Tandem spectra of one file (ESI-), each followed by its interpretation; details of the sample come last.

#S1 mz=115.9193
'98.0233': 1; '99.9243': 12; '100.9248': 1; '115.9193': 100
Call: Likely inorganic or metal-containing ion. This scan alone may not settle the call. Observed at 15.0 min. CE 21.5.

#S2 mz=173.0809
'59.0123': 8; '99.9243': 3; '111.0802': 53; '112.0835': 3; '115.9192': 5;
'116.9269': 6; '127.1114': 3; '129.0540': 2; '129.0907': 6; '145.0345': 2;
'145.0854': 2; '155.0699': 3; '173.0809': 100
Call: Likely inorganic or metal-containing ion. This scan alone may not settle the call. Observed at 14.9 min. CE 21.5.

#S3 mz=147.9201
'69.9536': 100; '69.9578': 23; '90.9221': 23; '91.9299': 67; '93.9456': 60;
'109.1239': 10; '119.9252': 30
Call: Likely inorganic or metal-containing ion. Observed at 14.8 min. CE 21.5.

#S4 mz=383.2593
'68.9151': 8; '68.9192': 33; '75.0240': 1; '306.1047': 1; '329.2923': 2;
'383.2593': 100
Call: Best ion formula, uncertain: C25H35O3-. Observed at 14.9 min. CE 21.5.

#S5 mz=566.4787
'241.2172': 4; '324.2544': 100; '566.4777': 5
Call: Tentatively CC(C)CCCCCCCCCCCC(=O)OC(CCCCCCCCCCCC(C)C)CC(=O)NCC(=O)O or a related isomer (C34H65NO5, [M-H]-). Class: Carboxylic acids and derivatives. Observed at 14.9 min. CE 21.5.
Peak assignments: 566.4777: C34H64NO5- precursor; 324.2544: C19H34NO3-; 241.2172: C15H29O2-
Candidates for C34H65NO5 [M-H]-, with the chance of each: CC(C)CCCCCCCCCCCC(=O)OC(CCCCCCCCCCCC(C)C)CC(=O)NCC(=O)O: 0.40; NAGly 15:0/17:0, CCCCCCCCCCCCCCC(=O)OC(CCCCCCCC)CCCCCCCC(=O)NCC(=O)O: 0.23; CCCCCCCCCCCCCCC(CC(=O)NCC(=O)O)OC(=O)CCCCCCCCCCCC(C)C: 0.06; something else: 0.31

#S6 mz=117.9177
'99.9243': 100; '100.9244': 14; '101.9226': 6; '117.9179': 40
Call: Likely inorganic or metal-containing ion. This scan alone may not settle the call. The spectrum may be mixed. Observed at 14.8 min. CE 21.5.

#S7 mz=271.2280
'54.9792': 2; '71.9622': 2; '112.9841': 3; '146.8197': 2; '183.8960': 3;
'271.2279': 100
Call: Best ion formula, uncertain: C16H31O3-. Observed at 15.0 min. CE 21.5.

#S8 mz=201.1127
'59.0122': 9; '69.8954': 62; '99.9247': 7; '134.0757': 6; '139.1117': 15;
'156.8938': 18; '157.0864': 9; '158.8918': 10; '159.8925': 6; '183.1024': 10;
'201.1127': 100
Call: Best ion formula, uncertain: C10H17O4-. This scan alone may not settle the call. The spectrum may be mixed. Observed at 15.0 min. CE 21.5.

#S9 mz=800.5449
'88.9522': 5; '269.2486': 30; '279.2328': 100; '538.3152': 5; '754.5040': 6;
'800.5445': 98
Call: Likely the lipid PS 37:2 (C43H80NO10P, [M-H]-). Observed at 14.9 min. CE 21.5.
Peak assignments: 800.5445: C43H79NO10P- precursor; 754.5040: C41H73NO9P- (C2H6O lost); 538.3152: C25H49NO9P-; 279.2328: C18H31O2-; 269.2486: C17H33O2-

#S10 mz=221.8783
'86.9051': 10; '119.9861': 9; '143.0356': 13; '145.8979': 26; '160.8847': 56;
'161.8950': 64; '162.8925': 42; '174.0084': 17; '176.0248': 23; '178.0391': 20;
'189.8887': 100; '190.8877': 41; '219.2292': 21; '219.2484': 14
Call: Likely inorganic or metal-containing ion. Observed at 15.0 min. CE 21.5.

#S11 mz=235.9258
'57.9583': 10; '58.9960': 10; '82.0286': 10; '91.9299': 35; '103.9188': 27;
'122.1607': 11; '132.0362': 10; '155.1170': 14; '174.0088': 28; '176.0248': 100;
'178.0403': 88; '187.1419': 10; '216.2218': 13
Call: Likely inorganic or metal-containing ion. This scan alone may not settle the call. The spectrum may be mixed. Observed at 15.0 min. CE 21.5.

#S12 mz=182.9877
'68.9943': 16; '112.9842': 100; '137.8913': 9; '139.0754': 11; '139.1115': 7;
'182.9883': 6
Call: Likely inorganic or metal-containing ion. Observed at 15.0 min. CE 21.5.

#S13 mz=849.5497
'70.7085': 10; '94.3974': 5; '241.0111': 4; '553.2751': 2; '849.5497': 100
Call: Best ion formula, uncertain: C44H82O13P-. Observed at 14.9 min. CE 21.5.

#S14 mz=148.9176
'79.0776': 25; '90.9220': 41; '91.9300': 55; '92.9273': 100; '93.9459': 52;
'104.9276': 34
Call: Likely inorganic or metal-containing ion. Observed at 15.0 min. CE 21.5.

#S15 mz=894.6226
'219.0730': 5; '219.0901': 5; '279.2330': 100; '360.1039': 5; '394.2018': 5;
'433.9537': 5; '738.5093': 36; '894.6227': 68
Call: Likely the lipid PS 44:4 (C50H90NO10P, [M-H]-). Observed at 14.8 min. CE 21.5.
Peak assignments: 894.6227: C50H89NO10P- precursor; 738.5093: C41H73NO8P-; 394.2018: C24H28NO4-; 279.2330: C18H31O2-

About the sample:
Sample origin: Solanum lycopersicum
Instrument: Thermo Q Exactive Plus Orbitrap
Study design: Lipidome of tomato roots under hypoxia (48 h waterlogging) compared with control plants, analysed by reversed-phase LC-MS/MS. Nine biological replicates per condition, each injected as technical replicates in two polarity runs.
Method: C30 reversed phase, negative mode
Strain: Moneymaker
Extract: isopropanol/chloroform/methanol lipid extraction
Material: roots
Treatment: control (no waterlogging)
Dataset: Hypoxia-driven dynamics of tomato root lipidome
